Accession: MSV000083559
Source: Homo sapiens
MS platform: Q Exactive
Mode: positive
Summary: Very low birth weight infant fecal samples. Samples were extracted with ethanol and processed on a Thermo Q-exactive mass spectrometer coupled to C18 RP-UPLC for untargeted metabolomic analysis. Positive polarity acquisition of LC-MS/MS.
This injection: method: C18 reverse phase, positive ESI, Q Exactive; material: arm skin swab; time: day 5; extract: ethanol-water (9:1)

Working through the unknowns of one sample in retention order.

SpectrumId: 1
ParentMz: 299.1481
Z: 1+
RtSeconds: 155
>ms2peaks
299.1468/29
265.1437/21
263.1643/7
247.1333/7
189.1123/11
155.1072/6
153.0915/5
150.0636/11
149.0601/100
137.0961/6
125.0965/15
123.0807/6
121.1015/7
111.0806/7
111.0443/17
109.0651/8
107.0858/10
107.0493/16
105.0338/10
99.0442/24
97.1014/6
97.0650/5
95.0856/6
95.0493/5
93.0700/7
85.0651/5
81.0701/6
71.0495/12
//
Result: C15H23O6+; most likely C15H22O6 as [M+H]+. No structure assigned. Estimated probability 0.87.
Chance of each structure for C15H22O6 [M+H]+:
  2-[2-[2-(2-hydroxyethoxy)ethoxy]ethoxy]ethyl benzoate, O=C(OCCOCCOCCOCCO)c1ccccc1 (0.49)
  O=C(c1ccccc1)C(O)COCCOCCOCCO (0.04)
  something else (0.47)
Assigned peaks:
  299.1468 C15H23O6+ (precursor)
  189.1123 C9H17O4+
  155.1072 C9H15O2+
  153.0915 C9H13O2+
  149.0601 C9H9O2+
  137.0961 C9H13O+
  125.0965 C8H13O+
  123.0807 C8H11O+
  121.1015 C9H13+
  111.0806 C7H11O+
  111.0443 C6H7O2+
  109.0651 C7H9O+
  107.0858 C8H11+
  107.0493 C7H7O+
  105.0338 C7H5O+
  99.0442 C5H7O2+
  97.1014 C7H13+
  97.0650 C6H9O+
  95.0856 C7H11+
  95.0493 C6H7O+
  93.0700 C7H9+
  85.0651 C5H9O+
  81.0701 C6H9+
  71.0495 C4H7O+

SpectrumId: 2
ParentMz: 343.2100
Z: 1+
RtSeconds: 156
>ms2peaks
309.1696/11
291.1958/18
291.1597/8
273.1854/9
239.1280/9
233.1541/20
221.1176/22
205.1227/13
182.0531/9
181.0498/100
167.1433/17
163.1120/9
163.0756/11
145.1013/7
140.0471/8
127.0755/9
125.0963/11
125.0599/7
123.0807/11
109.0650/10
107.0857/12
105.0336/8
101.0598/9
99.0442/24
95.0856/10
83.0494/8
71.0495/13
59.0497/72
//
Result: C18H31O6+; most likely C18H30O6 as [M+H]+. No structure assigned. Estimated probability 0.77.
Assigned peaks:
  309.1696 C17H25O5+ loss of CH6O
  291.1597 C17H23O4+ loss of CH8O2
  239.1280 C13H19O4+
  233.1541 C15H21O2+
  181.0498 C9H9O4+
  167.1433 C11H19O+
  163.1120 C11H15O+
  163.0756 C10H11O2+
  145.1013 C11H13+
  127.0755 C7H11O2+
  125.0963 C8H13O+
  125.0599 C7H9O2+
  123.0807 C8H11O+
  109.0650 C7H9O+
  107.0857 C8H11+
  105.0336 C7H5O+
  101.0598 C5H9O2+
  99.0442 C5H7O2+
  95.0856 C7H11+
  83.0494 C5H7O+
  71.0495 C4H7O+
  59.0497 C3H7O+

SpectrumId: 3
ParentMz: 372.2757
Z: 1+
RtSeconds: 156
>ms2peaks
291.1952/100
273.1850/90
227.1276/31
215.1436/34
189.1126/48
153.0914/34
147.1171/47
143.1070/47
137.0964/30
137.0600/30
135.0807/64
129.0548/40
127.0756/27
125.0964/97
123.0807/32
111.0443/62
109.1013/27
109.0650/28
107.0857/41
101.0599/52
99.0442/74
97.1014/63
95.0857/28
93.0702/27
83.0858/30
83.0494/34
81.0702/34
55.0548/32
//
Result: C20H38NO5+; most likely C20H34O5 as [M+NH4]+. No structure assigned. This scan alone may not settle the call. Estimated probability 0.73.
Assigned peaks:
  291.1952 C18H27O3+ loss of C2H11NO2
  273.1850 C18H25O2+ loss of C2H13NO3
  227.1276 C12H19O4+
  189.1126 C9H17O4+
  153.0914 C9H13O2+
  147.1171 C11H15+
  143.1070 C8H15O2+
  137.0964 C9H13O+
  137.0600 C8H9O2+
  135.0807 C9H11O+
  129.0548 C6H9O3+
  127.0756 C7H11O2+
  125.0964 C8H13O+
  123.0807 C8H11O+
  111.0443 C6H7O2+
  109.1013 C8H13+
  109.0650 C7H9O+
  107.0857 C8H11+
  101.0599 C5H9O2+
  99.0442 C5H7O2+
  97.1014 C7H13+
  95.0857 C7H11+
  93.0702 C7H9+
  83.0858 C6H11+
  83.0494 C5H7O+
  81.0702 C6H9+
  55.0548 C4H7+

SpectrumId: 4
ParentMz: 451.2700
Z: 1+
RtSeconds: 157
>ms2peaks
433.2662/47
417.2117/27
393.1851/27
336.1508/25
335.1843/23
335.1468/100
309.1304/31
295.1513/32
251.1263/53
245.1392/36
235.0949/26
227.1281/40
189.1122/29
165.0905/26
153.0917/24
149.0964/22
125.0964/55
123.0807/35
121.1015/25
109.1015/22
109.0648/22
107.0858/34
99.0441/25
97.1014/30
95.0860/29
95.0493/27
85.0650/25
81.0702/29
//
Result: Low-mass fragments fit 121.1015 C9H13+, 109.1015 C8H13+, 107.0858 C8H11+, 97.1014 C7H13+, 95.0860 C7H11+, 81.0702 C6H9+. Formula: undetermined. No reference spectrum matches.

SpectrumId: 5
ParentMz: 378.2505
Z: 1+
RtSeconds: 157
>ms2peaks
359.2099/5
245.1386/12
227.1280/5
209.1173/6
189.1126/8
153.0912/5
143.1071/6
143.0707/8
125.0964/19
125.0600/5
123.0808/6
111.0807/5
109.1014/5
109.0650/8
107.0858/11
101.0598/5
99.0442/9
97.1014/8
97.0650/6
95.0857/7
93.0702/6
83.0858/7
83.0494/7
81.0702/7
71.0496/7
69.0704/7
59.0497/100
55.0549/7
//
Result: C18H36NO7+; most likely C18H32O7 as [M+NH4]+. No structure assigned. Estimated probability 0.86.
Assigned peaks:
  245.1386 C12H21O5+
  189.1126 C9H17O4+
  153.0912 C9H13O2+
  143.1071 C8H15O2+
  143.0707 C7H11O3+
  125.0964 C8H13O+
  125.0600 C7H9O2+
  123.0808 C8H11O+
  111.0807 C7H11O+
  109.1014 C8H13+
  109.0650 C7H9O+
  107.0858 C8H11+
  101.0598 C5H9O2+
  99.0442 C5H7O2+
  97.1014 C7H13+
  97.0650 C6H9O+
  95.0857 C7H11+
  93.0702 C7H9+
  83.0858 C6H11+
  83.0494 C5H7O+
  81.0702 C6H9+
  71.0496 C4H7O+
  69.0704 C5H9+
  59.0497 C3H7O+
  55.0549 C4H7+

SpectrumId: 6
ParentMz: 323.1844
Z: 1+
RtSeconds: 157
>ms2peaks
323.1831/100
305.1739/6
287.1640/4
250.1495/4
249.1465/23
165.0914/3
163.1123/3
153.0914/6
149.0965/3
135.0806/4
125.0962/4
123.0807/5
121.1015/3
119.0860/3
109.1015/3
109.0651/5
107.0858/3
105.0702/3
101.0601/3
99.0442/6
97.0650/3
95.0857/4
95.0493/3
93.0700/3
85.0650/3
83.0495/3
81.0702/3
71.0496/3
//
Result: Precursor loses H2O to 305.1739, 2 H2O to 287.1640. Low-mass fragments fit 163.1123 C11H15O+, 121.1015 C9H13+, 119.0860 C9H11+, 109.1015 C8H13+, 107.0858 C8H11+, 105.0702 C8H9+, 101.0601 C5H9O2+, 95.0857 C7H11+, 93.0700 C7H9+, 83.0495 C5H7O+, 81.0702 C6H9+, 71.0496 C4H7O+. Tentative formulas, best first: C16H28NaO5+, score 0.14. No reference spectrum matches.

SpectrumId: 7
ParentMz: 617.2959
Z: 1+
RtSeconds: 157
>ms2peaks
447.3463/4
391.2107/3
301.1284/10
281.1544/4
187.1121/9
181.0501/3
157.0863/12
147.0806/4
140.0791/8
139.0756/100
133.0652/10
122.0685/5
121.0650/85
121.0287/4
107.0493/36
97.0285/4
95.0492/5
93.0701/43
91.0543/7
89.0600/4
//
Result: Best ion formula, uncertain: C33H45O11+. Estimated probability 0.79.
Assigned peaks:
  301.1284 C14H21O7+
  281.1544 C19H21O2+
  187.1121 C13H15O+
  157.0863 C8H13O3+
  147.0806 C10H11O+
  139.0756 C8H11O2+
  133.0652 C9H9O+
  121.0650 C8H9O+
  107.0493 C7H7O+
  95.0492 C6H7O+
  93.0701 C7H9+
  91.0543 C7H7+

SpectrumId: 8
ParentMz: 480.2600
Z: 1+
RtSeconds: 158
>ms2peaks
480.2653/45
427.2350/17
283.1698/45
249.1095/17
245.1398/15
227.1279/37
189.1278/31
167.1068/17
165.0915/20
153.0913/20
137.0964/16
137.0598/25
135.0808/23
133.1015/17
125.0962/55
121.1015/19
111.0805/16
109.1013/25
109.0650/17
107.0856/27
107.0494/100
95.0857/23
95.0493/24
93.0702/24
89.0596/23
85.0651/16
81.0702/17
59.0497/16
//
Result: Likely OCC1OC(OC(CCCCc2ccc(O)cc2)CCc2ccc(O)cc2)C(O)C(O)C1O or a close isomer (C25H34O8, [M+NH4]+). This scan alone may not settle the call. Estimated probability 0.75.
Chance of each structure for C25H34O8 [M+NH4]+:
  OCC1OC(OC(CCCCc2ccc(O)cc2)CCc2ccc(O)cc2)C(O)C(O)C1O (0.45)
  OCC1OC(Oc2ccc(CCCCC(O)CCc3ccc(O)cc3)cc2)C(O)C(O)C1O (0.03)
  something else (0.52)
Assigned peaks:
  480.2653 C25H38NO8+ (precursor)
  427.2350 C22H35O8+ loss of C3H3N
  283.1698 C19H23O2+
  245.1398 C12H21O5+
  227.1279 C12H19O4+
  189.1278 C13H17O+
  167.1068 C10H15O2+
  165.0915 C10H13O2+
  153.0913 C9H13O2+
  137.0964 C9H13O+
  137.0598 C8H9O2+
  135.0808 C9H11O+
  133.1015 C10H13+
  125.0962 C8H13O+
  121.1015 C9H13+
  111.0805 C7H11O+
  109.1013 C8H13+
  109.0650 C7H9O+
  107.0856 C8H11+
  107.0494 C7H7O+
  95.0857 C7H11+
  95.0493 C6H7O+
  93.0702 C7H9+
  89.0596 C4H9O2+
  85.0651 C5H9O+
  81.0702 C6H9+
  59.0497 C3H7O+

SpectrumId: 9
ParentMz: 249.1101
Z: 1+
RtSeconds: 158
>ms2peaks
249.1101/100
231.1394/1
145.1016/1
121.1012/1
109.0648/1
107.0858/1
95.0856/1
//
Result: Best ion formula, uncertain: C12H18NaO4+. Estimated probability 0.69.
Chance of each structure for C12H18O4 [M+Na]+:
  CC(=O)OC1C=C(C)CC2C1OOC2(C)C (0.11)
  COC(=O)C1(CCC(C)=O)CCC(C)C1=O (0.04)
  something else (0.85)
Assigned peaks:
  249.1101 C12H18NaO4+ (precursor)
  145.1016 C11H13+
  121.1012 C9H13+
  109.0648 C7H9O+
  107.0858 C8H11+
  95.0856 C7H11+

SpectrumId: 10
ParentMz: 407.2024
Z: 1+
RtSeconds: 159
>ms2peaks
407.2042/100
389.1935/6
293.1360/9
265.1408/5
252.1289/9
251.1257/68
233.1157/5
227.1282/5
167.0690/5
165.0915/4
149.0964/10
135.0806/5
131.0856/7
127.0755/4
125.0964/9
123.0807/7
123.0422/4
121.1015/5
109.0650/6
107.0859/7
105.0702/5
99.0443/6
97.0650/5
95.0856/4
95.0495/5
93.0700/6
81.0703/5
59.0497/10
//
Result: Best ion formula, uncertain: C20H32NaO7+. This scan alone may not settle the call. Estimated probability 0.66.
Assigned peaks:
  407.2042 C20H32NaO7+ (precursor)
  389.1935 C20H30NaO6+ loss of H2O
  293.1360 C14H22NaO5+
  265.1408 C13H22NaO4+
  251.1257 C12H20NaO4+
  233.1157 C12H18NaO3+
  227.1282 C12H19O4+
  167.0690 C7H12NaO3+
  165.0915 C10H13O2+
  149.0964 C10H13O+
  135.0806 C9H11O+
  131.0856 C10H11+
  127.0755 C7H11O2+
  125.0964 C8H13O+
  123.0807 C8H11O+
  123.0422 C5H8NaO2+
  121.1015 C9H13+
  109.0650 C7H9O+
  107.0859 C8H11+
  105.0702 C8H9+
  99.0443 C5H7O2+
  97.0650 C6H9O+
  95.0856 C7H11+
  95.0495 C6H7O+
  93.0700 C7H9+
  81.0703 C6H9+
  59.0497 C3H7O+

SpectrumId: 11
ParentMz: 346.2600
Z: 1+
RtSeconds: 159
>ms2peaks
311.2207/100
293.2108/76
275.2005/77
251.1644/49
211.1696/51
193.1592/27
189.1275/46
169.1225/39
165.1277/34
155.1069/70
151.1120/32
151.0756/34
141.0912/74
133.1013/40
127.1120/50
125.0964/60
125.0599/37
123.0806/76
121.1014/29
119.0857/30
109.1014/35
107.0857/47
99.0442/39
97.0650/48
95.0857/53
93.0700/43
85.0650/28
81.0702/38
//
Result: C18H36NO5+; most likely C18H32O5 as [M+NH4]+. No structure assigned. Estimated probability 0.80.
Assigned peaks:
  311.2207 C18H31O4+ loss of H2O + NH3
  293.2108 C18H29O3+ loss of 2 H2O + NH3
  275.2005 C18H27O2+ loss of H9NO3
  251.1644 C15H23O3+ loss of C3H13NO2
  211.1696 C13H23O2+
  189.1275 C13H17O+
  169.1225 C10H17O2+
  165.1277 C11H17O+
  155.1069 C9H15O2+
  151.1120 C10H15O+
  151.0756 C9H11O2+
  141.0912 C8H13O2+
  133.1013 C10H13+
  127.1120 C8H15O+
  125.0964 C8H13O+
  125.0599 C7H9O2+
  123.0806 C8H11O+
  121.1014 C9H13+
  119.0857 C9H11+
  109.1014 C8H13+
  107.0857 C8H11+
  99.0442 C5H7O2+
  97.0650 C6H9O+
  95.0857 C7H11+
  93.0700 C7H9+
  85.0650 C5H9O+
  81.0702 C6H9+

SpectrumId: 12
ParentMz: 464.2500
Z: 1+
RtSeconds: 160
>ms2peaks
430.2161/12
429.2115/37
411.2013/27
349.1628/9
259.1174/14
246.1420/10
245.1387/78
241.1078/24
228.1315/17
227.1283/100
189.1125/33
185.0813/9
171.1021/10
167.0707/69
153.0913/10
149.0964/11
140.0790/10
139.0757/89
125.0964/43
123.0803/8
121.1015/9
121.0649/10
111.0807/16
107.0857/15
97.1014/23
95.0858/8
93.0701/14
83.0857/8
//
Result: Best ion formula, uncertain: C21H38NO10+.
Assigned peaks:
  429.2115 C21H33O9+ loss of H2O + NH3
  411.2013 C21H31O8+ loss of 2 H2O + NH3
  259.1174 C12H19O6+
  245.1387 C12H21O5+
  241.1078 C12H17O5+
  227.1283 C12H19O4+
  189.1125 C9H17O4+
  185.0813 C9H13O4+
  171.1021 C9H15O3+
  167.0707 C9H11O3+
  153.0913 C9H13O2+
  149.0964 C10H13O+
  139.0757 C8H11O2+
  125.0964 C8H13O+
  123.0803 C8H11O+
  121.1015 C9H13+
  121.0649 C8H9O+
  111.0807 C7H11O+
  107.0857 C8H11+
  97.1014 C7H13+
  95.0858 C7H11+
  93.0701 C7H9+
  83.0857 C6H11+

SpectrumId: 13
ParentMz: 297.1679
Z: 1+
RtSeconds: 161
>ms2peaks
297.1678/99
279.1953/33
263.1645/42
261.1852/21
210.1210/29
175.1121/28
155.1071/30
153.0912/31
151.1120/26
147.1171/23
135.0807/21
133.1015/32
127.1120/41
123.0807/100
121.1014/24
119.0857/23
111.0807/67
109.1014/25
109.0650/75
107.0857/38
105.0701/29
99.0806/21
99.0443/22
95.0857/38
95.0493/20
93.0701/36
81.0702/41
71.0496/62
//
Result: Low-mass fragments fit 155.1071 C9H15O2+, 147.1171 C11H15+, 133.1015 C10H13+, 121.1014 C9H13+, 119.0857 C9H11+, 109.1014 C8H13+, 107.0857 C8H11+, 105.0701 C8H9+, 95.0857 C7H11+, 93.0701 C7H9+, 81.0702 C6H9+, 71.0496 C4H7O+. Tentative formulas, best first: C14H26NaO5+, score 0.08. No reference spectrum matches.

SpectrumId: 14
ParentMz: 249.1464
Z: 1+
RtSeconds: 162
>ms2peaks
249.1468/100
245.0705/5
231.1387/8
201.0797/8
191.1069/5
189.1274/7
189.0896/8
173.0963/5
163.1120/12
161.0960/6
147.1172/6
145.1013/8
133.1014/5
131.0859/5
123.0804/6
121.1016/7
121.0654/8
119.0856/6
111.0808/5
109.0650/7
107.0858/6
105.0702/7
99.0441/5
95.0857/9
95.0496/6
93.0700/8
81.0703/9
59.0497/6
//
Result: Best ion formula, uncertain: C13H22NaO3+. Estimated probability 0.69.
Chance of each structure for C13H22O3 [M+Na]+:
  Methyl dihydrojasmonate, CCCCCC1C(=O)CCC1CC(=O)OC (0.25)
  something else (0.75)
Assigned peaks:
  249.1468 C13H22NaO3+ (precursor)
  189.1274 C13H17O+ loss of H5NaO2
  189.0896 C10H14NaO2+ loss of C3H8O
  163.1120 C11H15O+ loss of C2H7NaO2
  161.0960 C11H13O+ loss of C2H9NaO2
  147.1172 C11H15+
  145.1013 C11H13+
  133.1014 C10H13+
  131.0859 C10H11+
  123.0804 C8H11O+
  121.1016 C9H13+
  121.0654 C8H9O+
  119.0856 C9H11+
  111.0808 C7H11O+
  109.0650 C7H9O+
  107.0858 C8H11+
  105.0702 C8H9+
  99.0441 C5H7O2+
  95.0857 C7H11+
  95.0496 C6H7O+
  93.0700 C7H9+
  81.0703 C6H9+
  59.0497 C3H7O+

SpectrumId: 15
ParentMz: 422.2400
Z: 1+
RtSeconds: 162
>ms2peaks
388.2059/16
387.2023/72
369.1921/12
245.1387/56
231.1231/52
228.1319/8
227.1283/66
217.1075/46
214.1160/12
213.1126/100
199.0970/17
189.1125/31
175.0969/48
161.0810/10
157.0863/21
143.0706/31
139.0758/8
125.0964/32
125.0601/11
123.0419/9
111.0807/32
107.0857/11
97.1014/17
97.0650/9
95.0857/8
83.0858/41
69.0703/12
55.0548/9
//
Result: Best ion formula, uncertain: C19H36NO9+.
Assigned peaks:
  387.2023 C19H31O8+ loss of H2O + NH3
  369.1921 C19H29O7+ loss of 2 H2O + NH3
  245.1387 C12H21O5+
  231.1231 C11H19O5+
  227.1283 C12H19O4+
  217.1075 C10H17O5+
  213.1126 C11H17O4+
  199.0970 C10H15O4+
  189.1125 C9H17O4+
  175.0969 C8H15O4+
  161.0810 C7H13O4+
  157.0863 C8H13O3+
  143.0706 C7H11O3+
  139.0758 C8H11O2+
  125.0964 C8H13O+
  125.0601 C7H9O2+
  111.0807 C7H11O+
  107.0857 C8H11+
  97.1014 C7H13+
  97.0650 C6H9O+
  95.0857 C7H11+
  83.0858 C6H11+
  69.0703 C5H9+
  55.0548 C4H7+

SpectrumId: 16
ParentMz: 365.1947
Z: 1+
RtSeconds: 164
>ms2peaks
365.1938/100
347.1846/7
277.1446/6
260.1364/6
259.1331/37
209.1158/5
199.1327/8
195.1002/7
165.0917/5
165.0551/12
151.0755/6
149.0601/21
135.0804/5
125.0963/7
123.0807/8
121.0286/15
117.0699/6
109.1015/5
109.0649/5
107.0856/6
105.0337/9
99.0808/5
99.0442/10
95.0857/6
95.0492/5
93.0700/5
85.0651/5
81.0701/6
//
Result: Precursor loses H2O to 347.1846. Tentative formulas, best first: C20H29O6+, score 0.73. The first would be C20H28O6 as [M+H]+. Under C20H29O6+: assigned ions: 347.1846 C20H27O5+, 277.1446 C16H21O4+, 259.1331 C16H19O3+, 199.1327 C11H19O3+, 165.0917 C10H13O2+, 165.0551 C9H9O3+, 151.0755 C9H11O2+, 149.0601 C9H9O2+, 135.0804 C9H11O+, 125.0963 C8H13O+, 123.0807 C8H11O+, 121.0286 C7H5O2+, 117.0699 C9H9+, 109.1015 C8H13+, 109.0649 C7H9O+, 107.0856 C8H11+, 105.0337 C7H5O+, 99.0808 C6H11O+, 99.0442 C5H7O2+, 95.0857 C7H11+, 95.0492 C6H7O+, 93.0700 C7H9+, 85.0651 C5H9O+, 81.0701 C6H9+. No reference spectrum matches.

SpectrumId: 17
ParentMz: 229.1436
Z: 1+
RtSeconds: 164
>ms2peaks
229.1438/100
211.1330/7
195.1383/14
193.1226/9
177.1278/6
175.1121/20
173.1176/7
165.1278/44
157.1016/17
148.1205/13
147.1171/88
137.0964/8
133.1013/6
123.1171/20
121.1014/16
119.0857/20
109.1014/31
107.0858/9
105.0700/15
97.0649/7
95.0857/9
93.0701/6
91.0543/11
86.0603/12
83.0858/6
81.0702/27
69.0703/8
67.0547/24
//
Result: A weak lead: FA 12:2;O2, C12H20O4, [M+H]+. Estimated probability 0.68.
Assigned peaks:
  229.1438 C12H21O4+ (precursor)
  211.1330 C12H19O3+ loss of H2O
  193.1226 C12H17O2+ loss of 2 H2O
  175.1121 C12H15O+ loss of 3 H2O
  173.1176 C9H17O3+ loss of C3H4O
  165.1278 C11H17O+ loss of CH2O2 + H2O
  157.1016 C12H13+ loss of H8O4
  147.1171 C11H15+ loss of CH6O4
  137.0964 C9H13O+ loss of C3H8O3
  133.1013 C10H13+ loss of C2H8O4
  123.1171 C9H15+
  121.1014 C9H13+
  119.0857 C9H11+
  109.1014 C8H13+
  107.0858 C8H11+
  105.0700 C8H9+
  97.0649 C6H9O+
  95.0857 C7H11+
  93.0701 C7H9+
  91.0543 C7H7+
  83.0858 C6H11+
  81.0702 C6H9+
  69.0703 C5H9+
  67.0547 C5H7+

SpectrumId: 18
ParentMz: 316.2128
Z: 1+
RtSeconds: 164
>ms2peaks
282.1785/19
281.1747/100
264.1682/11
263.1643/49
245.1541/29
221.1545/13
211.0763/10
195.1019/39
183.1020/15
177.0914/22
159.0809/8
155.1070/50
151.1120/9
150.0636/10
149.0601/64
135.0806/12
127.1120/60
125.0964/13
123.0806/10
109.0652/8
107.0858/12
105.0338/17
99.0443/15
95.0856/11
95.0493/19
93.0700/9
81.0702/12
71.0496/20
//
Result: C16H30NO5+; most likely C16H26O5 as [M+NH4]+. No structure assigned. Estimated probability 0.77.
Assigned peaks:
  281.1747 C16H25O4+ loss of H2O + NH3
  263.1643 C16H23O3+ loss of 2 H2O + NH3
  245.1541 C16H21O2+ loss of H9NO3
  221.1545 C14H21O2+ loss of C2H9NO3
  183.1020 C10H15O3+
  159.0809 C11H11O+
  155.1070 C9H15O2+
  151.1120 C10H15O+
  149.0601 C9H9O2+
  135.0806 C9H11O+
  127.1120 C8H15O+
  125.0964 C8H13O+
  123.0806 C8H11O+
  109.0652 C7H9O+
  107.0858 C8H11+
  105.0338 C7H5O+
  99.0443 C5H7O2+
  95.0856 C7H11+
  95.0493 C6H7O+
  93.0700 C7H9+
  81.0702 C6H9+
  71.0496 C4H7O+

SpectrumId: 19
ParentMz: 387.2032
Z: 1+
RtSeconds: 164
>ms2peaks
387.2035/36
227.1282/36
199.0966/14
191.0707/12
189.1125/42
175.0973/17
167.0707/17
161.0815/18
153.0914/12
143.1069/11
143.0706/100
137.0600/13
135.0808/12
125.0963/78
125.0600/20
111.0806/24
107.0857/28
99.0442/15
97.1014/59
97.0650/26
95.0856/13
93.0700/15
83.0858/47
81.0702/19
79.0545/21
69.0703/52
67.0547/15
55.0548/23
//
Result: C19H31O8+; most likely C19H30O8 as [M+H]+. No structure assigned. Estimated probability 0.78.
Assigned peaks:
  387.2035 C19H31O8+ (precursor)
  227.1282 C12H19O4+
  199.0966 C10H15O4+
  191.0707 C11H11O3+
  189.1125 C9H17O4+
  175.0973 C8H15O4+
  167.0707 C9H11O3+
  161.0815 C7H13O4+
  153.0914 C9H13O2+
  143.1069 C8H15O2+
  143.0706 C7H11O3+
  137.0600 C8H9O2+
  135.0808 C9H11O+
  125.0963 C8H13O+
  125.0600 C7H9O2+
  111.0806 C7H11O+
  107.0857 C8H11+
  99.0442 C5H7O2+
  97.1014 C7H13+
  97.0650 C6H9O+
  95.0856 C7H11+
  93.0700 C7H9+
  83.0858 C6H11+
  81.0702 C6H9+
  79.0545 C6H7+
  69.0703 C5H9+
  67.0547 C5H7+
  55.0548 C4H7+
